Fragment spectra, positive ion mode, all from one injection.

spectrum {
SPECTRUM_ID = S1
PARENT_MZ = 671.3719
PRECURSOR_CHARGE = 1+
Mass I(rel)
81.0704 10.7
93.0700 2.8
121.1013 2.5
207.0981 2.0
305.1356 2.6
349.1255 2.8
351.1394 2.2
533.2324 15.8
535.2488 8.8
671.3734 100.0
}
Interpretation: By mass alone: 121.1013 C9H13+, 93.0700 C7H9+, 81.0704 C6H9+. RT = 4.5 min

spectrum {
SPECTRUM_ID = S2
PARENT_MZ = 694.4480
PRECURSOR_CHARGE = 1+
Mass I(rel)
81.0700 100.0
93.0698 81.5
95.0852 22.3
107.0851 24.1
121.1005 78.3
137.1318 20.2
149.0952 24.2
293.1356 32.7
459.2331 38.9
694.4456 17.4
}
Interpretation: By mass alone: 95.0852 C7H11+, 93.0698 C7H9+, 81.0700 C6H9+. RT = 4.5 min

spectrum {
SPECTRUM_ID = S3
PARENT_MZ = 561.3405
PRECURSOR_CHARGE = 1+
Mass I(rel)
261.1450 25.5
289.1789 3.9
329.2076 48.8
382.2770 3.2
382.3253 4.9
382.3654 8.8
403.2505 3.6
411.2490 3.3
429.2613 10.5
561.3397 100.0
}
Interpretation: Tentative composition C30H50NaO8+. This scan alone may not settle the call. RT = 4.2 min.
Peak assignments: 261.1450 C14H22NaO3+; 329.2076 C19H30NaO3+; 382.3253 C27H42O+•; 403.2505 C24H35O5+; 411.2490 C24H36NaO4+; 429.2613 C24H38NaO5+; 561.3397 C30H50NaO8+ (precursor)

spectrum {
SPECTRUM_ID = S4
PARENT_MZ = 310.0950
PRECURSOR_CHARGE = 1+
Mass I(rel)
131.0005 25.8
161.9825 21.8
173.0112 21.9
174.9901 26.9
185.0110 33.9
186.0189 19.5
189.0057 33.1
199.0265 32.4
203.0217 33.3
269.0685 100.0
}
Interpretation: Formula candidates: C14H17ClN3O3+ (score 0.16, explains 92%). RT = 4.6 min

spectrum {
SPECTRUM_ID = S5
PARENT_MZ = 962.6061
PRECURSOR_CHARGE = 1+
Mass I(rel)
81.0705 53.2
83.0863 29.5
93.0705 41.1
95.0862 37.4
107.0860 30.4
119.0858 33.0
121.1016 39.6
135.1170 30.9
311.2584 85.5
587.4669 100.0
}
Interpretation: Tentative composition C49H88NO17+. RT = 6.3 min.
Ranked candidates for C49H84O17 [M+NH4]+: CC(CCC(OC(O)C(OC(O)C(O)=C(O)C(O)CCO)=C(O)C(O)CCOC1OC(CO)C(O)C(O)C1O)C(C)(C)O)C1CCC2(C)C3CC=C4C(CCC(C)C4(C)C)C3(C)CCC12C: 0.07; CC(CCC(OC1OC(COC(O)C(O)=C(O)C(O)CCO)C(O)C(O)C1OC(O)C(O)=C(O)C(O)CCO)C(C)(C)O)C1CCC2(C)C3CC=C4C(CCC(C)C4(C)C)C3(C)CCC12C: 0.05; CC(CCC(OC(O)C(OC(O)C(O)=C(O)C(O)CCO)=C(O)C(O)CCOC(O)C(O)=C(O)C(O)CCO)C(C)(C)O)C1CCC2(C)C3CC=C4C(CCC(C)C4(C)C)C3(C)CCC12C: 0.05; not listed: 0.83
Peak assignments: 81.0705 C6H9+; 83.0863 C6H11+; 93.0705 C7H9+; 95.0862 C7H11+; 107.0860 C8H11+; 119.0858 C9H11+; 121.1016 C9H13+; 135.1170 C10H15+; 311.2584 C19H35O3+; 587.4669 C37H63O5+

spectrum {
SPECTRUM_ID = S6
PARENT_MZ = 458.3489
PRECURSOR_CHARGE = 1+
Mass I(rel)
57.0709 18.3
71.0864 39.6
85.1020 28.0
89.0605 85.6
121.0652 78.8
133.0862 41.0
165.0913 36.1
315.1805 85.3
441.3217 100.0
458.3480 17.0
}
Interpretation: [M+NH4]+ of C25H44O6; a weak lead is CCCCCCC(C)(C)c1ccc(OCCOCCOCCOCCOCCO)cc1 or something close to it. Likely class: Benzene and substituted derivatives. RT = 5.2 min.
Ranked candidates for C25H44O6 [M+NH4]+: CCCCCCC(C)(C)c1ccc(OCCOCCOCCOCCOCCO)cc1: 0.40; CCCCCCCCCc1ccc(OCCOCCOCCOCCOCCO)cc1: 0.12; CCC(C)CCC(CC)c1ccc(OCCOCCOCCOCCOCCO)cc1: 0.03; not listed: 0.45
Peak assignments: 57.0709 C4H9+; 71.0864 C5H11+; 85.1020 C6H13+; 121.0652 C8H9O+; 165.0913 C10H13O2+; 315.1805 C16H27O6+; 441.3217 C25H45O6+ (NH3 lost); 458.3480 C25H48NO6+ (precursor)

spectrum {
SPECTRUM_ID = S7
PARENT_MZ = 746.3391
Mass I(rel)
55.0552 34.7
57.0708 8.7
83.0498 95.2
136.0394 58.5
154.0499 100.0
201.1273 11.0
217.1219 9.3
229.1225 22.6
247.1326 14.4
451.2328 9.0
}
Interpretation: By mass alone: 83.0498 C5H7O+, 57.0708 C4H9+, 55.0552 C4H7+. Formula candidates: C38H52NO14+ (score 0.22, explains 97%). RT = 4.5 min

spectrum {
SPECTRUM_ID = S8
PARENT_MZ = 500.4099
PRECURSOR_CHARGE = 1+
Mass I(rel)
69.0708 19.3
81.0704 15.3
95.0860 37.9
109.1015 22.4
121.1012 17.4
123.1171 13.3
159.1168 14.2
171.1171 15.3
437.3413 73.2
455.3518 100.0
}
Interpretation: Tentative composition C32H54NO3+. RT = 5.9 min.
Peak assignments: 69.0708 C5H9+; 81.0704 C6H9+; 95.0860 C7H11+; 109.1015 C8H13+; 121.1012 C9H13+; 123.1171 C9H15+; 159.1168 C12H15+; 171.1171 C13H15+; 437.3413 C30H45O2+ (C2H9NO lost); 455.3518 C30H47O3+ (C2H7N lost)

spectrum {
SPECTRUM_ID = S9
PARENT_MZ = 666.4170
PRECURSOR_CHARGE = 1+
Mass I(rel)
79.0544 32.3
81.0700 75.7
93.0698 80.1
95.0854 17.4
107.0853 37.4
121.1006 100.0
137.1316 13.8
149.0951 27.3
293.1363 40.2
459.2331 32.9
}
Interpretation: Tentative composition C36H60NO10+. This spectrum alone may not be enough to confirm it. RT = 4.5 min.
Peak assignments: 79.0544 C6H7+; 81.0700 C6H9+; 93.0698 C7H9+; 95.0854 C7H11+; 107.0853 C8H11+; 121.1006 C9H13+

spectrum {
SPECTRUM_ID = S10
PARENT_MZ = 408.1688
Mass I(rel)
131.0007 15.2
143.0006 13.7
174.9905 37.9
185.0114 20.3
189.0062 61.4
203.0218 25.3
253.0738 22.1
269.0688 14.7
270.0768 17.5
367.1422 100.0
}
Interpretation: Formula candidates: C17H30NO8S+ (score 0.24, explains 95%). RT = 4.3 min

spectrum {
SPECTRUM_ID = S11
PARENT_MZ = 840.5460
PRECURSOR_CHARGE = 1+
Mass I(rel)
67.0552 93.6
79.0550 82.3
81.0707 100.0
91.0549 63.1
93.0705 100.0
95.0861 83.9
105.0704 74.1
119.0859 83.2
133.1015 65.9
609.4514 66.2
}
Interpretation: By mass alone: 133.1015 C10H13+, 119.0859 C9H11+, 105.0704 C8H9+, 95.0861 C7H11+, 93.0705 C7H9+, 91.0549 C7H7+, 81.0707 C6H9+, 79.0550 C6H7+, 67.0552 C5H7+. Commonly read as 91.0549 (benzyl or tropylium), though other structures fit. RT = 5.5 min

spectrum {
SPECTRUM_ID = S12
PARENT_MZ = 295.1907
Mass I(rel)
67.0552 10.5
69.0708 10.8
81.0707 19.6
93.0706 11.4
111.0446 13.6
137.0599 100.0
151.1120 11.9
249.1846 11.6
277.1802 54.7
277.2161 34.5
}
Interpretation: Ion C17H27O4+, likely [M+H]+ of C17H26O4; structure open. RT = 4.8 min.
Peak assignments: 67.0552 C5H7+; 69.0708 C5H9+; 81.0707 C6H9+; 93.0706 C7H9+; 111.0446 C6H7O2+; 137.0599 C8H9O2+; 151.1120 C10H15O+; 249.1846 C16H25O2+ (CH2O2 lost); 277.1802 C17H25O3+ (H2O lost)

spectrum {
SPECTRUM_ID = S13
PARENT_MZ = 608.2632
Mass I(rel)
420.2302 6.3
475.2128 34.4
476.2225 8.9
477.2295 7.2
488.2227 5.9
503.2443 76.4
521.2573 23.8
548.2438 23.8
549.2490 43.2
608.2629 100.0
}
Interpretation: Neutral losses: C2H4O2 to 548.2438, C5H8O4 to 476.2225. Formula candidates: C37H38NO7+ (score 0.10, explains 92%). RT = 6.0 min

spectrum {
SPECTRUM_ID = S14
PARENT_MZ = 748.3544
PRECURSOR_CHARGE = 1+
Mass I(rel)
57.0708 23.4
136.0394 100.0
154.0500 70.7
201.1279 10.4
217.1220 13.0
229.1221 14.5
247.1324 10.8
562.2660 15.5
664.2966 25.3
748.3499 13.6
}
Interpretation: By mass alone: 57.0708 C4H9+. Formula candidates: C38H54NO14+ (score 0.18, explains 100%). RT = 4.5 min

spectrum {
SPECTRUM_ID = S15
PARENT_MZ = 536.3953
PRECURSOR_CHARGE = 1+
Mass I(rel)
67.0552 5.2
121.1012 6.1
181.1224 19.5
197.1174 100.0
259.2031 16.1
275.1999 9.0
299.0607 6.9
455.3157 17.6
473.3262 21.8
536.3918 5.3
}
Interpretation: Formula candidates: C31H54NO6+ (score 0.78, explains 71%). If C31H54NO6+: assigned ions: 473.3262 C29H45O5+, 455.3157 C29H43O4+, 275.1999 C18H27O2+, 197.1174 C11H17O3+, 181.1224 C11H17O2+, 121.1012 C9H13+, 67.0552 C5H7+. RT = 5.5 min

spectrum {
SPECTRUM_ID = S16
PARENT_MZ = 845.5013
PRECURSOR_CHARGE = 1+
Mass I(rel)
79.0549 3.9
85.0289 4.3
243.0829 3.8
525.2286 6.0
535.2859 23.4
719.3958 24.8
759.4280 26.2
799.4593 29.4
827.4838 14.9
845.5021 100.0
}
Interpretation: Neutral losses: C2H6O to 799.4593. By mass alone: 85.0289 C4H5O2+, 79.0549 C6H7+. RT = 5.5 min

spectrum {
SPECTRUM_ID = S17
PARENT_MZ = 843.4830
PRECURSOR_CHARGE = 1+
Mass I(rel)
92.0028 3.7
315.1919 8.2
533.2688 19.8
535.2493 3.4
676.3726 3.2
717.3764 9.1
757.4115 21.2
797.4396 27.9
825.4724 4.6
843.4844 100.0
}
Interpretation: Neutral losses: H2O to 825.4724, C2H6O to 797.4396. RT = 5.6 min

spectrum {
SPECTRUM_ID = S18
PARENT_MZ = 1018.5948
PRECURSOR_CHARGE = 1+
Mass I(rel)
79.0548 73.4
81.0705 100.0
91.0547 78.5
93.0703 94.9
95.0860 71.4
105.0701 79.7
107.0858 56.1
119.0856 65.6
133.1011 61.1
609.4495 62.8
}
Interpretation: By mass alone: 133.1011 C10H13+, 119.0856 C9H11+, 107.0858 C8H11+, 105.0701 C8H9+, 95.0860 C7H11+, 93.0703 C7H9+, 91.0547 C7H7+, 81.0705 C6H9+, 79.0548 C6H7+. Commonly read as 91.0547 (benzyl or tropylium), though other structures fit. RT = 5.1 min

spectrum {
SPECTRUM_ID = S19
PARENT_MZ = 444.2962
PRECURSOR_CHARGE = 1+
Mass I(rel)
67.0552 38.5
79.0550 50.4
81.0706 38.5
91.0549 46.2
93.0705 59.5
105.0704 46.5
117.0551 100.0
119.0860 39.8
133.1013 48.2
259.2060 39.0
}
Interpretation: Tentative composition C23H42NO7+. RT = 4.5 min.
Peak assignments: 67.0552 C5H7+; 79.0550 C6H7+; 81.0706 C6H9+; 91.0549 C7H7+; 93.0705 C7H9+; 105.0704 C8H9+; 117.0551 C5H9O3+; 119.0860 C9H11+; 133.1013 C10H13+

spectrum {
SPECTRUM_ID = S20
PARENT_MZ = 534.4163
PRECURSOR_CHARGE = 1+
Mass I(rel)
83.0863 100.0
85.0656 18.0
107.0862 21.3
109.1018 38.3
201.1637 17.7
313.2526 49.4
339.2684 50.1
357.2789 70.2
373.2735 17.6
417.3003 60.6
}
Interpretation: Tentative composition C32H56NO5+. RT = 4.7 min.
Peak assignments: 83.0863 C6H11+; 85.0656 C5H9O+; 107.0862 C8H11+; 109.1018 C8H13+; 201.1637 C15H21+; 313.2526 C22H33O+; 357.2789 C24H37O2+; 373.2735 C24H37O3+; 417.3003 C26H41O4+

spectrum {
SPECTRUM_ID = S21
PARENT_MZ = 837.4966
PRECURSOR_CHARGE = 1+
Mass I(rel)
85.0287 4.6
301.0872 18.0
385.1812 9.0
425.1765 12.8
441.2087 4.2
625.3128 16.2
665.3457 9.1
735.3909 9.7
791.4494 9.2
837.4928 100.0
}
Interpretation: By mass alone: 85.0287 C4H5O2+. RT = 5.6 min

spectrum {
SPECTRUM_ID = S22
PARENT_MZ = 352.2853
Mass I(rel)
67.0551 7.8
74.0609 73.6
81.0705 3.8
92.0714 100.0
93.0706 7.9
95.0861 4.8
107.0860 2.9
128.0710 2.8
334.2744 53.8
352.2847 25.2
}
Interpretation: Probably FA 18:3 amide of serinol, C21H37NO3, as [M+H]+. RT = 4.6 min.
Peak assignments: 67.0551 C5H7+; 74.0609 C3H8NO+; 92.0714 C3H10NO2+; 93.0706 C7H9+; 95.0861 C7H11+; 334.2744 C21H36NO2+ (H2O lost); 352.2847 C21H38NO3+ (precursor)

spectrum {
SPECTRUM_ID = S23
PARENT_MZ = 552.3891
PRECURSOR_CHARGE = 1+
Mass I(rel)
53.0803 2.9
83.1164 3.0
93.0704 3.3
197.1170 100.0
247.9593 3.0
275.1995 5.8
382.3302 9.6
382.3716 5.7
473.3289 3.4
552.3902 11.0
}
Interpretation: Formula candidates: C31H54NO7+ (score 0.62, explains 65%). The first would be C31H53NO7 as [M+H]+. If C31H54NO7+: fragments: 382.3716 C24H48NO2+, 382.3302 C23H44NO3+, 275.1995 C18H27O2+, 197.1170 C11H17O3+. RT = 5.5 min

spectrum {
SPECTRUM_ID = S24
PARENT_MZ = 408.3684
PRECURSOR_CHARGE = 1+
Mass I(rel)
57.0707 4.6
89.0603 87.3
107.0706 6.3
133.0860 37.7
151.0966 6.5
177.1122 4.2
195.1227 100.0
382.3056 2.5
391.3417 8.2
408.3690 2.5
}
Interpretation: [M+NH4]+ of C22H46O5; a weak lead is 2-[2-[2-(2-tetradecoxyethoxy)ethoxy]ethoxy]ethanol, CCCCCCCCCCCCCCOCCOCCOCCOCCO or something close to it. RT = 6.0 min.
Ranked candidates for C22H46O5 [M+NH4]+: 2-[2-[2-(2-tetradecoxyethoxy)ethoxy]ethoxy]ethanol, CCCCCCCCCCCCCCOCCOCCOCCOCCO: 0.64; not listed: 0.36
Peak assignments: 57.0707 C4H9+; 107.0706 C4H11O3+; 151.0966 C6H15O4+; 195.1227 C8H19O5+; 391.3417 C22H47O5+ (NH3 lost); 408.3690 C22H50NO5+ (precursor)

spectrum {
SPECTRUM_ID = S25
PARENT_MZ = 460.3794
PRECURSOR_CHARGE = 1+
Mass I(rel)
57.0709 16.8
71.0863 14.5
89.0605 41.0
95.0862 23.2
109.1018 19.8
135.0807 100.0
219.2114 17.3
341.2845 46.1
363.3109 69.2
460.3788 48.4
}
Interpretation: Tentative composition C29H50NO3+. RT = 5.7 min.
Peak assignments: 57.0709 C4H9+; 71.0863 C5H11+; 95.0862 C7H11+; 109.1018 C8H13+; 135.0807 C9H11O+; 219.2114 C16H27+; 341.2845 C24H37O+; 460.3788 C29H50NO3+ (precursor)

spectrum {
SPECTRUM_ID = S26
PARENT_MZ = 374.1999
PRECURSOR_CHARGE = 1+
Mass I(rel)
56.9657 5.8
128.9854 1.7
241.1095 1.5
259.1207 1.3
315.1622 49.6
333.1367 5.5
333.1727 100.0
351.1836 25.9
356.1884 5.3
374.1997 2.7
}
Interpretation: Formula candidates: C18H32NO5S+ (score 0.56, explains 68%); C21H29ClN3O+ (score 0.25, explains 65%). The first would be C18H31NO5S as [M+H]+. If C18H32NO5S+: fragments: 356.1884 C18H30NO4S+, 333.1727 C16H29O5S+, 315.1622 C16H27O4S+. RT = 4.2 min

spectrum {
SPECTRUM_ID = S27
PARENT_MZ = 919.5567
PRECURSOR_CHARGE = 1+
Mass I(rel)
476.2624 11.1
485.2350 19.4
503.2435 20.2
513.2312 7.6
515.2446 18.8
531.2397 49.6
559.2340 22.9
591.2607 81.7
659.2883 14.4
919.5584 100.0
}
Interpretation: Ion C55H75N4O8+, likely [M+H]+ of C55H74N4O8; structure open. RT = 6.3 min.
Peak assignments: 591.2607 C35H35N4O5+; 659.2883 C41H41NO7+•; 919.5584 C55H75N4O8+ (precursor)

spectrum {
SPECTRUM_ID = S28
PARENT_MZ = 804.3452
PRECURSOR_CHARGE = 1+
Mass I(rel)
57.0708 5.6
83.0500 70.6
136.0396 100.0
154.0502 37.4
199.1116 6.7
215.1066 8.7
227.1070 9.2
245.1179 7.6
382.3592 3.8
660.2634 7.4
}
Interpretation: Tentative composition C40H54NO16+. RT = 4.4 min.
Ranked candidates for C40H53NO16 [M+H]+: CC=C(C)C(=O)OC1C(OC(C)=O)C2C(OC(C)=O)C3(OC2(C)C)C(C)C(OC(C)=O)C(OC(=O)c2ccc(=O)n(C)c2)C(OC(C)=O)C13COC(=O)C(C)CC: 0.22; not listed: 0.78
Peak assignments: 57.0708 C4H9+; 83.0500 C5H7O+; 136.0396 C7H6NO2+; 154.0502 C7H8NO3+; 199.1116 C14H15O+; 215.1066 C14H15O2+; 227.1070 C15H15O2+; 245.1179 C15H17O3+

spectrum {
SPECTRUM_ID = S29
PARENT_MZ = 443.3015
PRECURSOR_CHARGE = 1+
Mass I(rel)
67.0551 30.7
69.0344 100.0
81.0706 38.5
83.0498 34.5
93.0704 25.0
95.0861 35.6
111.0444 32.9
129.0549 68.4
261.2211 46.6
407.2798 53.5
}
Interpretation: A weak lead: FA 18:3 ester of mannitol, C24H42O7, [M+H]+. RT = 4.6 min.
Peak assignments: 67.0551 C5H7+; 69.0344 C4H5O+; 81.0706 C6H9+; 83.0498 C5H7O+; 93.0704 C7H9+; 95.0861 C7H11+; 111.0444 C6H7O2+; 129.0549 C6H9O3+; 261.2211 C18H29O+; 407.2798 C24H39O5+ (2 H2O lost)

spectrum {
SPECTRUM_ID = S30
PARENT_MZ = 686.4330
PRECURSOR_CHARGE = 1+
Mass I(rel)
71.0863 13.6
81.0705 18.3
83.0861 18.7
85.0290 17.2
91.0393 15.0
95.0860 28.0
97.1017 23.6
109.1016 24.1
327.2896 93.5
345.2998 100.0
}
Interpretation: Tentative composition C32H64NO14+. RT = 4.9 min.
Peak assignments: 71.0863 C5H11+; 81.0705 C6H9+; 83.0861 C6H11+; 85.0290 C4H5O2+; 91.0393 C3H7O3+; 95.0860 C7H11+; 97.1017 C7H13+; 109.1016 C8H13+; 327.2896 C20H39O3+; 345.2998 C20H41O4+

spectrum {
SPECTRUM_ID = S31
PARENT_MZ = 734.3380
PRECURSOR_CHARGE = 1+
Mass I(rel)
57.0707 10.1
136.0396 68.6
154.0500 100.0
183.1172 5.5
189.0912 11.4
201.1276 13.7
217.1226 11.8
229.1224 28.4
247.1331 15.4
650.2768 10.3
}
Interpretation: By mass alone: 57.0707 C4H9+. Formula candidates: C37H52NO14+ (score 0.18, explains 94%). RT = 4.5 min

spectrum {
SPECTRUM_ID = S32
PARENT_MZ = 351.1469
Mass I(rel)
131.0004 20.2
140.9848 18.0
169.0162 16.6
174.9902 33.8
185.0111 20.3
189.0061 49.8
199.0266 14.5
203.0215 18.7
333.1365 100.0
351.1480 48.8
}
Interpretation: Neutral losses: H2O to 333.1365. Formula candidates: C17H24N2O4P+ (score 0.75, explains 100%); C18H24ClN2O3+ (score 0.15, explains 100%). The first would be C17H23N2O4P as [M+H]+. If C17H24N2O4P+: fragment formulas: 333.1365 C17H22N2O3P+, 203.0215 C6H8N2O4P+, 199.0266 C7H8N2O3P+, 189.0061 C5H6N2O4P+, 185.0111 C6H6N2O3P+, 174.9902 C4H4N2O4P+. RT = 4.2 min

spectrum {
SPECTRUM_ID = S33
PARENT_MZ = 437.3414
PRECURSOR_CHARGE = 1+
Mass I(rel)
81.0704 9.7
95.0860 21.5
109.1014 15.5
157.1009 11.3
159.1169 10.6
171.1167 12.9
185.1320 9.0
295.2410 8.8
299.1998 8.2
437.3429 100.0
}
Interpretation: Tentative composition C30H45O2+. RT = 5.9 min.
Peak assignments: 81.0704 C6H9+; 95.0860 C7H11+; 109.1014 C8H13+; 157.1009 C12H13+; 159.1169 C12H15+; 171.1167 C13H15+; 185.1320 C14H17+; 295.2410 C22H31+; 299.1998 C20H27O2+; 437.3429 C30H45O2+ (precursor)

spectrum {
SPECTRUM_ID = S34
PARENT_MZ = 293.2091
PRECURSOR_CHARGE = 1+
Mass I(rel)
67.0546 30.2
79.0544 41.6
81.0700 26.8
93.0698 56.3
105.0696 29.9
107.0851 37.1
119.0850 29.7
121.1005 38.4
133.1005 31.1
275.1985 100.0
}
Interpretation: Ion C18H29O3+, likely [M+H]+ of C18H28O3; structure open. RT = 4.5 min.
Peak assignments: 67.0546 C5H7+; 79.0544 C6H7+; 81.0700 C6H9+; 93.0698 C7H9+; 105.0696 C8H9+; 107.0851 C8H11+; 119.0850 C9H11+; 121.1005 C9H13+; 133.1005 C10H13+

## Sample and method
Organism or sample type: Ichnocarpus frutescens
Acquired on: Q Exactive
Sample: method: Q Exactive, reverse phase C18, ESI positive; extract: ethyl acetate (100%); material: leaves
Data set: sdiv ecometabolomics toydataset
